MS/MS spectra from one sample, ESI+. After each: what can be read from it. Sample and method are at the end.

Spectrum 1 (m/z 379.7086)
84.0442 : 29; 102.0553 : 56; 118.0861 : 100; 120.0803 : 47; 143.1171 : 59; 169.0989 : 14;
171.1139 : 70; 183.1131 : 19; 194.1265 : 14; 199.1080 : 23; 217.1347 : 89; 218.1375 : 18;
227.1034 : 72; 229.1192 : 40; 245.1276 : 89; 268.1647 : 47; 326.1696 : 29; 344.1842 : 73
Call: By mass alone: 118.0861 C5H12NO2+, 102.0553 C4H8NO2+, 84.0442 C4H6NO+. Often a marker: 84.0442 (glutamate or glutamine fragment); isomers are possible. Retention 160 s.

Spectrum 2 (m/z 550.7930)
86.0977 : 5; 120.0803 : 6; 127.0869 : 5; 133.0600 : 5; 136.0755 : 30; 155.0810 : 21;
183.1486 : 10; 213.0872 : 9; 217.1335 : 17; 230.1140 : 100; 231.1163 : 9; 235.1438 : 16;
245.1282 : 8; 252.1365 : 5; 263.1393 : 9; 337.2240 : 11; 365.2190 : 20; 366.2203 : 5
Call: By mass alone: 155.0810 C7H11N2O2+, 136.0755 C8H10NO+, 127.0869 C6H11N2O+. Often a marker: 136.0755 (tyrosine immonium); isomers are possible. Retention 162 s.

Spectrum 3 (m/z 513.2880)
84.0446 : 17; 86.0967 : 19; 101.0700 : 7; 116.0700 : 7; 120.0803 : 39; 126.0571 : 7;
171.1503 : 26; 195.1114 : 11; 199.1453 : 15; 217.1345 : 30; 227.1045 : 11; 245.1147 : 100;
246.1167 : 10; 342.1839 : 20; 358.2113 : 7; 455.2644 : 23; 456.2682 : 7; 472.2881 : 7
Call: By mass alone: 116.0700 C5H10NO2+, 86.0967 C5H12N+, 84.0446 C4H6NO+. Often a marker: 86.0967 (leucine or isoleucine immonium), 84.0446 (glutamate or glutamine fragment); isomers are possible. Retention 164 s.

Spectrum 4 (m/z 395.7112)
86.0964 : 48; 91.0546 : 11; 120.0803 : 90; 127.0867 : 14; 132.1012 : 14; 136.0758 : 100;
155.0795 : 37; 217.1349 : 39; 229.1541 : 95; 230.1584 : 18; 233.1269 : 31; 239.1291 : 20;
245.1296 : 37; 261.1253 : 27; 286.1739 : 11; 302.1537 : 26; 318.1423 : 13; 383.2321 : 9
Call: By mass alone: 136.0758 C8H10NO+, 127.0867 C6H11N2O+, 86.0964 C5H12N+. Often a marker: 136.0758 (tyrosine immonium), 86.0964 (leucine or isoleucine immonium); isomers are possible. Retention 164 s.

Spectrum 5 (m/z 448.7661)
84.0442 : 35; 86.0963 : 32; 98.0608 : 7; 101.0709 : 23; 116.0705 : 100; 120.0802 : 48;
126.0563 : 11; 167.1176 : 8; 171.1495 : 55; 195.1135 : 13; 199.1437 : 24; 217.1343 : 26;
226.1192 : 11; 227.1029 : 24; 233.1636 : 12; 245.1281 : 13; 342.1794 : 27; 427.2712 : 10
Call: By mass alone: 171.1495 C9H19N2O+, 116.0705 C5H10NO2+, 84.0442 C4H6NO+. Often a marker: 84.0442 (glutamate or glutamine fragment); isomers are possible. Retention 165 s.

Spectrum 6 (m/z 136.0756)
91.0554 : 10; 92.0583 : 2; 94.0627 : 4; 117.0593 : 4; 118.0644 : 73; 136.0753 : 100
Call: Neutral losses: H2O to 118.0644. Ion formula probably C8H10NO+. The call may need more than this one scan. Retention 165 s.

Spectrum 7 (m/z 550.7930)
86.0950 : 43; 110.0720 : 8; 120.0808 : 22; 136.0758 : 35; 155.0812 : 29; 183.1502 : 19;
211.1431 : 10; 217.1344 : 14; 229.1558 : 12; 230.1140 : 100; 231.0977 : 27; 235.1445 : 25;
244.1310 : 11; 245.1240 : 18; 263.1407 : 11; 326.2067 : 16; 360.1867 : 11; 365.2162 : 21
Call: By mass alone: 155.0812 C7H11N2O2+, 136.0758 C8H10NO+. Often a marker: 136.0758 (tyrosine immonium); isomers are possible. Retention 165 s.

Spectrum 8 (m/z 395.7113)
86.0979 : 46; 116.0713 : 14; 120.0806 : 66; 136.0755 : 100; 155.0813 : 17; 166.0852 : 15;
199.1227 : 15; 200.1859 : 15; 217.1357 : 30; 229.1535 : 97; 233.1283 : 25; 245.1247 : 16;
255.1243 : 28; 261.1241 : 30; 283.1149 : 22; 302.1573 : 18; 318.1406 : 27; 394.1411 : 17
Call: By mass alone: 155.0813 C7H11N2O2+, 136.0755 C8H10NO+. Often a marker: 136.0755 (tyrosine immonium); isomers are possible. Retention 166 s.

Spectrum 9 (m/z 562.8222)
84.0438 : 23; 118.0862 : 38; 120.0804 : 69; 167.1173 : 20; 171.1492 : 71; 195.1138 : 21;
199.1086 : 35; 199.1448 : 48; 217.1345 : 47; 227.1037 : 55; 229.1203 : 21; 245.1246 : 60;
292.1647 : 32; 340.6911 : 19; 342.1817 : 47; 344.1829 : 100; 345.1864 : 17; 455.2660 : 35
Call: By mass alone: 171.1492 C9H19N2O+, 118.0862 C5H12NO2+, 84.0438 C4H6NO+. Often a marker: 84.0438 (glutamate or glutamine fragment); isomers are possible. Retention 167 s.

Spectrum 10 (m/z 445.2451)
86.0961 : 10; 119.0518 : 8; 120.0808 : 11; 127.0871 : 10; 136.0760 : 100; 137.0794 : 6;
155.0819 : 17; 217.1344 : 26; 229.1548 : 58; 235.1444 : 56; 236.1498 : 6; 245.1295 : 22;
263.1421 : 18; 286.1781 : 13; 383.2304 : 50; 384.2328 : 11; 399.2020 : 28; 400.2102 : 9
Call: Neutral losses: C2H6O to 399.2020. By mass alone: 155.0819 C7H11N2O2+, 136.0760 C8H10NO+, 86.0961 C5H12N+. Often a marker: 136.0760 (tyrosine immonium); isomers are possible. Retention 168 s.

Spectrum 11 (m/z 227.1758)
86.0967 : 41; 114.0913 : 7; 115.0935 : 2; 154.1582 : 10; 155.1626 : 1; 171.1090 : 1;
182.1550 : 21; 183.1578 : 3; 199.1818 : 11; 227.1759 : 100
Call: Neutral losses: CH3NO to 182.1550. C12H23N2O2+; most likely C12H22N2O2 as [M+H]+. No structure assigned. A better scan would help confirm this. Retention 169 s.
Chance of each structure for C12H22N2O2 [M+H]+: Cyclo(L-leucyl-leucyl), CC(C)CC1NC(=O)C(CC(C)C)NC1=O, p=30%; Cyclo-(Leu-Ile), CCC(C)C1N=C(O)C(CC(C)C)N=C1O, p=9%; cyclo(L-isoleucyl-isoleucyl), CCC(C)C1NC(=O)C(C(C)CC)NC1=O, p=5%; other, p=56%

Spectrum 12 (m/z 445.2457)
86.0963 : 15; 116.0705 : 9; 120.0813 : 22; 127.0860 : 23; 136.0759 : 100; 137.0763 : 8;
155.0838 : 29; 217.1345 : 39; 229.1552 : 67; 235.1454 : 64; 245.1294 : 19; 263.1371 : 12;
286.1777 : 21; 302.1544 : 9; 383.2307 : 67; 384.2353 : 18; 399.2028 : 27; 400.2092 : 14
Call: Neutral losses: C2H6O to 399.2028. By mass alone: 136.0759 C8H10NO+, 116.0705 C5H10NO2+, 86.0963 C5H12N+. Often a marker: 136.0759 (tyrosine immonium); isomers are possible. Retention 169 s.

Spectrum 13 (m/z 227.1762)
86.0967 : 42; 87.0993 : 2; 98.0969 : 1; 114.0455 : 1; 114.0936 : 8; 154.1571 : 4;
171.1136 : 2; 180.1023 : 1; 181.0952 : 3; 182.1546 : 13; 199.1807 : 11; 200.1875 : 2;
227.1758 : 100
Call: Neutral losses: CO to 199.1807, CH3NO to 182.1546. C12H23N2O2+; most likely C12H22N2O2 as [M+H]+. No structure assigned. A better scan would help confirm this. Retention 170 s.
Chance of each structure for C12H22N2O2 [M+H]+: Cyclo(L-leucyl-leucyl), CC(C)CC1NC(=O)C(CC(C)C)NC1=O, p=30%; Cyclo-(Leu-Ile), CCC(C)C1N=C(O)C(CC(C)C)N=C1O, p=9%; cyclo(L-isoleucyl-isoleucyl), CCC(C)C1NC(=O)C(C(C)CC)NC1=O, p=5%; other, p=56%

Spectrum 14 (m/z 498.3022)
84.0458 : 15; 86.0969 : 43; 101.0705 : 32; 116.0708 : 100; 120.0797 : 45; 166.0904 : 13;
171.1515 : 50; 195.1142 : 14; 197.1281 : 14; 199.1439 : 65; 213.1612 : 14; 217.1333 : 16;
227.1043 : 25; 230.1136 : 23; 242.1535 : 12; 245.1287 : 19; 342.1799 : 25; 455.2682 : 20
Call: By mass alone: 116.0708 C5H10NO2+, 101.0705 C4H9N2O+, 86.0969 C5H12N+. Often a marker: 86.0969 (leucine or isoleucine immonium); isomers are possible. Retention 170 s.

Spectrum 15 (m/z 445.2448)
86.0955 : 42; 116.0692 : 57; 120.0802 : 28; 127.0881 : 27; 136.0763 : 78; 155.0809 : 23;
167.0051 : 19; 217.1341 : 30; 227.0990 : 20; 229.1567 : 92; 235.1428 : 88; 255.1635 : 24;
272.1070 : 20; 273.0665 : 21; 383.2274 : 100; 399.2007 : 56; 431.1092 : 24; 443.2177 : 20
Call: By mass alone: 155.0809 C7H11N2O2+. Retention 170 s.

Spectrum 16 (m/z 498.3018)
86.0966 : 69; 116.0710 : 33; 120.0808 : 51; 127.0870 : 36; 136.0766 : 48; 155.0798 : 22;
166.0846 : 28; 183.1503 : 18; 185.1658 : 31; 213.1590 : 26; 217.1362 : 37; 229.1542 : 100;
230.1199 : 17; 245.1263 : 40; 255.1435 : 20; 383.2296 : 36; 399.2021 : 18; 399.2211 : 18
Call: By mass alone: 127.0870 C6H11N2O+, 116.0710 C5H10NO2+, 86.0966 C5H12N+. Often a marker: 86.0966 (leucine or isoleucine immonium); isomers are possible. Retention 171 s.

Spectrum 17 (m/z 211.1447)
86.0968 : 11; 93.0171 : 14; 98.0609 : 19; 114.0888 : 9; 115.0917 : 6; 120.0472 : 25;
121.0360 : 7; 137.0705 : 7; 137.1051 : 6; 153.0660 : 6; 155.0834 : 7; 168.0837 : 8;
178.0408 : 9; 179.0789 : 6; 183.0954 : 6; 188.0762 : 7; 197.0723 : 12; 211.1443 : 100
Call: Fragment formulas: 98.0609 C5H8NO+, 86.0968 C5H12N+. Ion formula probably C11H19N2O2+. Retention 172 s.

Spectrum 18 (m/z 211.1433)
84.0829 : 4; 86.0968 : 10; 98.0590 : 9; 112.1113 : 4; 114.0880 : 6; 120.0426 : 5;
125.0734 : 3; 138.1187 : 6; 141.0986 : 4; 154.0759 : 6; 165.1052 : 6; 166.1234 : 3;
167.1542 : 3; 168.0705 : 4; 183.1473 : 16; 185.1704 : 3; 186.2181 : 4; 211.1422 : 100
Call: Neutral losses: CO to 183.1473, CO2 to 167.1542. By mass alone: 167.1542 C10H19N2+, 86.0968 C5H12N+. Often a marker: 86.0968 (leucine or isoleucine immonium); isomers are possible. Retention 174 s.

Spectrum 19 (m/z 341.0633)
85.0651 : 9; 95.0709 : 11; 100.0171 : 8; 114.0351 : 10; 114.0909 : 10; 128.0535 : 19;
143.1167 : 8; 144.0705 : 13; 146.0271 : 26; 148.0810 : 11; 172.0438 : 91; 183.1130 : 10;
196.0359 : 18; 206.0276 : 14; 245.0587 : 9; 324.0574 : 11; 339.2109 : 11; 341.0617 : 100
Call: By mass alone: 114.0909 C6H12NO+, 85.0651 C5H9O+. Retention 177 s.

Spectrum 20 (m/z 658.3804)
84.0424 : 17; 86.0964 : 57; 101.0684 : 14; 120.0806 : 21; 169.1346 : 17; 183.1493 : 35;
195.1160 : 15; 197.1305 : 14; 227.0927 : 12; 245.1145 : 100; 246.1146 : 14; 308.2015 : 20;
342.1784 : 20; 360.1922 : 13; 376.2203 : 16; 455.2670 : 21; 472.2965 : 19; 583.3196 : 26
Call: By mass alone: 86.0964 C5H12N+. Often a marker: 86.0964 (leucine or isoleucine immonium); isomers are possible. Retention 177 s.

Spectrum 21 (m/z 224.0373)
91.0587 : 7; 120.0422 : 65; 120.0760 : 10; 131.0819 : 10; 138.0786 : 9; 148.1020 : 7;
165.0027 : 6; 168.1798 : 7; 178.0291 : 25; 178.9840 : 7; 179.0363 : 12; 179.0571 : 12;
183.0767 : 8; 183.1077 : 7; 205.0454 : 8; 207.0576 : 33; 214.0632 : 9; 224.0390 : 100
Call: Unknown. Retention 179 s.

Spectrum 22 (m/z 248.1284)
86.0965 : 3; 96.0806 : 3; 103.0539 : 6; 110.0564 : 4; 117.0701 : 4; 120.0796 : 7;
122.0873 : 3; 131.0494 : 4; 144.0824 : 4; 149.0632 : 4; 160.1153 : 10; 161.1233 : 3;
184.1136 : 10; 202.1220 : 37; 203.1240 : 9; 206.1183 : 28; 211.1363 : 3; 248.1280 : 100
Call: Neutral losses: C2H2O to 206.1183, CH2O2 to 202.1220. C14H18NO3+; most likely C14H17NO3 as [M+H]+. No structure assigned. A better scan would help confirm this. Retention 179 s.

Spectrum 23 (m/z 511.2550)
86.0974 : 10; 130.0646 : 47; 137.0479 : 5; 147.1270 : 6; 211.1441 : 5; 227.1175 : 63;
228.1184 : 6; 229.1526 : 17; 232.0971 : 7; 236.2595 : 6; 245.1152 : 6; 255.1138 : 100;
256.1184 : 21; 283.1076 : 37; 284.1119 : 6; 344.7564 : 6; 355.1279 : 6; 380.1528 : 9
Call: C27H35N4O6+; most likely C27H34N4O6 as [M+H]+. No structure assigned. A better scan would help confirm this. Retention 181 s.

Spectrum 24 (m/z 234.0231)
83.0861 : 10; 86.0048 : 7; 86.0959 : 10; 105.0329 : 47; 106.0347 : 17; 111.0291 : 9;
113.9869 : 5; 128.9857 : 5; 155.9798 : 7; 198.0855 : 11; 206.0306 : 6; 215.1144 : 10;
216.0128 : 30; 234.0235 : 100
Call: Neutral losses: H2O to 216.0128. Retention 181 s.

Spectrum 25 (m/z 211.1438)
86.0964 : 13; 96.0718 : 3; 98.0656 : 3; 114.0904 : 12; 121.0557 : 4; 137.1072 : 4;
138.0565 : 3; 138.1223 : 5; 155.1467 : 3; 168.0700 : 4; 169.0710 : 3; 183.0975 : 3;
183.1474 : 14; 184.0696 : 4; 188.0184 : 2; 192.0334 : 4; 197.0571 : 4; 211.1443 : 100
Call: Neutral losses: CO to 183.1474. By mass alone: 137.1072 C8H13N2+, 86.0964 C5H12N+. Often a marker: 86.0964 (leucine or isoleucine immonium); isomers are possible. Retention 183 s.

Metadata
Study organism: Homo sapiens
MS platform: maXis
Material: culture supernatant
Strain: Pseudomonas sp. 2 1 26
Extract: SPE, 100% methanol elution
Setting: aerobic
Medium: reinforced clostridial medium
Method: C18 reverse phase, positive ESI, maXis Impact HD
Study: HMP cultures full set
